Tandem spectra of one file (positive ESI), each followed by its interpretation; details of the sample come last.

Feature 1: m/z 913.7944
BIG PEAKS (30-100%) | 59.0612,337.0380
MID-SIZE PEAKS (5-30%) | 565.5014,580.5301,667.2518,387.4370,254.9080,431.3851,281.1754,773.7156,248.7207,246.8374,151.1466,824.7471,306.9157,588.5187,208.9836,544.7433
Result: Tentative composition C57H105N2O6+. This ion alone may not settle the call. Elutes at 10.1 min.
Peak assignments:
824.7471: C54H98NO4+
588.5187: C34H70NO6+
580.5301: C36H70NO4+
431.3851: C24H51N2O4+
281.1754: C16H25O4+
59.0612: C2H7N2+

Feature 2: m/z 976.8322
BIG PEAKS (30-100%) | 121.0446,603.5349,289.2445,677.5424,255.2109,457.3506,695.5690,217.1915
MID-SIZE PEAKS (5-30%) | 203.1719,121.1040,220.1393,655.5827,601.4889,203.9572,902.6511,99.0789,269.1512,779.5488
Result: Ion formula C63H110NO6+; adduct and structure open. Some main peaks are unassigned, so the spectrum may be mixed. Elutes at 10.5 min.

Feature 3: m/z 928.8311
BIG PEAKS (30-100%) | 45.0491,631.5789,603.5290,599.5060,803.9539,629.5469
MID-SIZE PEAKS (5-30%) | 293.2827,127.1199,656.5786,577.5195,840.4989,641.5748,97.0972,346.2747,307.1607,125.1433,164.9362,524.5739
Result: Ion formula C59H110NO6+; adduct and structure open. Elutes at 11.0 min.

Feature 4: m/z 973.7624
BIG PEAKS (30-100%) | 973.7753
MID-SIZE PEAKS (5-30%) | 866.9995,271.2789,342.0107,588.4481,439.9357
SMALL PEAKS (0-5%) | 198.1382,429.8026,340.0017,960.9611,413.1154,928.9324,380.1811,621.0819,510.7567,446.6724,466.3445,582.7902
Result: Ion formula C61H106KO6+; adduct and structure open. This ion alone may not settle the call. Elutes at 10.7 min.

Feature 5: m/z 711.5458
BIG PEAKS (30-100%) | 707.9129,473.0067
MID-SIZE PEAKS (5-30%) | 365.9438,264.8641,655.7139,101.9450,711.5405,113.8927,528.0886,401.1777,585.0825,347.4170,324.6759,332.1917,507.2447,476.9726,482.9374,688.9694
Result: Tentative composition C47H76KO2+. This ion alone may not settle the call. Some main peaks are unassigned, so the spectrum may be mixed. Elutes at 10.1 min.

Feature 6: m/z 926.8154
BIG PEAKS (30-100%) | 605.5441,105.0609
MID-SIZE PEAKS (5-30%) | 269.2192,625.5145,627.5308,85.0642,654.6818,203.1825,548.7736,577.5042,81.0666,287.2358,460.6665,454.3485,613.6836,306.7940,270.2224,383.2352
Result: Ion formula C59H108NO6+; adduct and structure open. Some main peaks are unassigned, so the spectrum may be mixed. Elutes at 10.8 min.

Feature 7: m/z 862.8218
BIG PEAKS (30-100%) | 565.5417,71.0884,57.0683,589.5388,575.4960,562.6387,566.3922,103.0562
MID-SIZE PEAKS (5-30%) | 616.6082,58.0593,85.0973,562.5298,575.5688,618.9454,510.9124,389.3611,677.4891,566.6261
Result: Tentative composition C55H108NO5+. Elutes at 11.4 min.

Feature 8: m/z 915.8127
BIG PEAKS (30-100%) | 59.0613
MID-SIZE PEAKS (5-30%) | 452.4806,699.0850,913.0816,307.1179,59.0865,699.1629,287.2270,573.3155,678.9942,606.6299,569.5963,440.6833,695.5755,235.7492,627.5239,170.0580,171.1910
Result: Tentative composition C57H107N2O6+. This ion alone may not settle the call. Elutes at 10.5 min.
Peak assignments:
569.5963: C36H77N2O2+
452.4806: C30H62NO+
307.1179: C16H19O6+
59.0613: C2H7N2+

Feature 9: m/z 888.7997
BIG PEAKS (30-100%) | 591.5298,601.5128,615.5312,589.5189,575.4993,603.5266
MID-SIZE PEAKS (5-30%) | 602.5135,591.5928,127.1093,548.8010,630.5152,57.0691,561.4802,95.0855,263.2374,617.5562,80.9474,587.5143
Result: Ion formula C56H106NO6+; adduct and structure open. Elutes at 10.7 min.

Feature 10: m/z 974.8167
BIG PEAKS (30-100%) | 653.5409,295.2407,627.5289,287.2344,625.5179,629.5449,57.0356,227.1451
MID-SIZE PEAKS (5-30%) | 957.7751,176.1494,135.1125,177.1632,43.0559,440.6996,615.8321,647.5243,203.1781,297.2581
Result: Ion formula C63H108NO6+; adduct and structure open. Elutes at 10.2 min.

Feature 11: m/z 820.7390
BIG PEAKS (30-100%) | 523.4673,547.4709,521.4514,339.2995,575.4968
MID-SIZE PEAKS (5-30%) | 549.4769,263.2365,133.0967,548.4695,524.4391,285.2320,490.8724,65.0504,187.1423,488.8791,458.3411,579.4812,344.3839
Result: Ion formula C51H98NO6+; adduct and structure open. Elutes at 10.0 min.

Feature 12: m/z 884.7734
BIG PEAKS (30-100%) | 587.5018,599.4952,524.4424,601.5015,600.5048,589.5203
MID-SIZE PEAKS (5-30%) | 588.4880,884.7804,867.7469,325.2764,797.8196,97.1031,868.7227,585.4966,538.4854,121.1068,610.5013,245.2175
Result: C56H102NO6+; most likely C56H98O6 as [M+NH4]+. No structure assigned. Elutes at 9.9 min.

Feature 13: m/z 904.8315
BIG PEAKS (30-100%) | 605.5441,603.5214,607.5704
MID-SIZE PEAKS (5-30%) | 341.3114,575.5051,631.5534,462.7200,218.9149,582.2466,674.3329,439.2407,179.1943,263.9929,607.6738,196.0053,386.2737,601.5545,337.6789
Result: Ion formula C57H110NO6+; adduct and structure open. Elutes at 11.3 min.

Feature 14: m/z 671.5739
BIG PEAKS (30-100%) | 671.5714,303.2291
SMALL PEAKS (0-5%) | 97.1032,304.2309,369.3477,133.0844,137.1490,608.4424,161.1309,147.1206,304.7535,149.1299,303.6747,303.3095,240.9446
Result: Likely the lipid CE 18:2 (C45H76O2, [M+Na]+). This ion alone may not settle the call. Elutes at 10.4 min.
Peak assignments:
671.5714: precursor
303.2291: C18H32NaO2+

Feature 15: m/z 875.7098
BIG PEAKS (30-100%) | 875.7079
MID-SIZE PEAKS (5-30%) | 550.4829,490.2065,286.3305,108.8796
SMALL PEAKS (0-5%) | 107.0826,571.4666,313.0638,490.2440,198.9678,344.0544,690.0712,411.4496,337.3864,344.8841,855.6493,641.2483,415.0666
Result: Ion formula C55H96NaO6+; adduct and structure open. This ion alone may not settle the call. Elutes at 9.9 min.

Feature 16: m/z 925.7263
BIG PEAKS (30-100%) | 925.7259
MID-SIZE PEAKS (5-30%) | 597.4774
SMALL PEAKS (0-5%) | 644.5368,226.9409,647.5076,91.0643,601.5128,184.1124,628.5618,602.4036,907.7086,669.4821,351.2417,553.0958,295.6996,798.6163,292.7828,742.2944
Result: Tentative composition C59H98NaO6+. Elutes at 9.8 min.

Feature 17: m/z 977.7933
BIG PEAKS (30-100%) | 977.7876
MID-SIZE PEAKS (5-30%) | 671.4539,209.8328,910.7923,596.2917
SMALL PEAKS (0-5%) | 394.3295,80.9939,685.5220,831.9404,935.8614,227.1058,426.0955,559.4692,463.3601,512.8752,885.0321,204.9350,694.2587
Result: Ion formula C61H110KO6+; adduct and structure open. This ion alone may not settle the call. Elutes at 11.3 min.

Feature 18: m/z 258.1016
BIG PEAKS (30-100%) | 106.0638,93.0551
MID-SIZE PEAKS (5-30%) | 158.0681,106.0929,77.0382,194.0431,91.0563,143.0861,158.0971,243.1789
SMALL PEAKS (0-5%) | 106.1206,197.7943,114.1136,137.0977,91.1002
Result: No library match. Formula: undetermined. Small ions: 93.0551 C3H9O3+, 77.0382 C6H5+. Elutes at 11.4 min.

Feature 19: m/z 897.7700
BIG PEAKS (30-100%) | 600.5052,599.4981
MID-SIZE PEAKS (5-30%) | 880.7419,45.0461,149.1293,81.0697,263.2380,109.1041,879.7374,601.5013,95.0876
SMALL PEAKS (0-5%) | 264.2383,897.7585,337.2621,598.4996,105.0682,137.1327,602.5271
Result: Tentative composition C57H102NO6+. What was isolated is the M+1 isotope of that ion. Elutes at 9.7 min.

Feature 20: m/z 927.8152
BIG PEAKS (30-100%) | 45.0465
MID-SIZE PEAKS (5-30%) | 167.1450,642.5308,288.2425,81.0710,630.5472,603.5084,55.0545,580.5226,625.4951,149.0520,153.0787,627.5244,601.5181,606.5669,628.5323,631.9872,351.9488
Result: Tentative composition C59H108NO6+. What was isolated is the M+1 isotope of that ion. Elutes at 10.5 min.

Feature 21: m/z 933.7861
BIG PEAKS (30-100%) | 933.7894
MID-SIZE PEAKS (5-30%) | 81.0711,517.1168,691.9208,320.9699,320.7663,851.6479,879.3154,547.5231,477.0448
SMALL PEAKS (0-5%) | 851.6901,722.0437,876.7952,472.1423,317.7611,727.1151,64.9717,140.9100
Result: Ion formula C59H106NaO6+; adduct and structure open. This ion alone may not settle the call. Elutes at 11.0 min.

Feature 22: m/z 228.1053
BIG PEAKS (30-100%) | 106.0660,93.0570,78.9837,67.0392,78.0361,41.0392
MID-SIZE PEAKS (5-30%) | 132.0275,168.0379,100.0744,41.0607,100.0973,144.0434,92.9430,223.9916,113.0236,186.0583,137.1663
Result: C11H18NO2S+; most likely C11H17NO2S as [M+H]+. No structure assigned. This scan alone may not settle the call. Elutes at 11.3 min.
Peak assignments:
186.0583: C8H12NO2S+
106.0660: C7H8N+
93.0570: C6H7N+•
78.0361: C2H8NS+
41.0392: C3H5+

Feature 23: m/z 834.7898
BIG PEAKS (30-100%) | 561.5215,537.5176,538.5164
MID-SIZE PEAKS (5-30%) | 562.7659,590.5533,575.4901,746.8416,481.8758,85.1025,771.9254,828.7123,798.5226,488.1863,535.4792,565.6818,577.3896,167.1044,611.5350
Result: Ion formula C53H104NO5+; adduct and structure open. Elutes at 11.0 min.

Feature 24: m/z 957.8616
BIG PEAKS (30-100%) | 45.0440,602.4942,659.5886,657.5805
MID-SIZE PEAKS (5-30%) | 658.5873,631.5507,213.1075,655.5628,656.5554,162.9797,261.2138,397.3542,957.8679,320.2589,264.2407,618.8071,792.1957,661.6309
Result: Tentative composition C61H114NO6+. What was isolated is the M+1 isotope of that ion. Elutes at 11.3 min.

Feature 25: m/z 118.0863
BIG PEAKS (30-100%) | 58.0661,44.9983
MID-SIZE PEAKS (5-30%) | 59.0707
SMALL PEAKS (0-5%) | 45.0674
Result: Ion formula C5H12NO2+; adduct and structure open. Elutes at 10.0 min.

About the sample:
Sample origin: Mus musculus
Preparation in this study: Plasma lipidomics by CSH column LC-QTOF (Agilent 6530B), positive mode, MS/MS of pooled samples.
Sample metadata: health: non-diabetic; strain: NOD; material: plasma; method: CSH lipidomics, positive mode, MS/MS, Agilent 6530B QTOF
Dataset: Metabolomics Workbench ST000075 - GNPS - Combined Metabolomics and Lipidomics of Type 1 Diabetes (QTOF)
Accession: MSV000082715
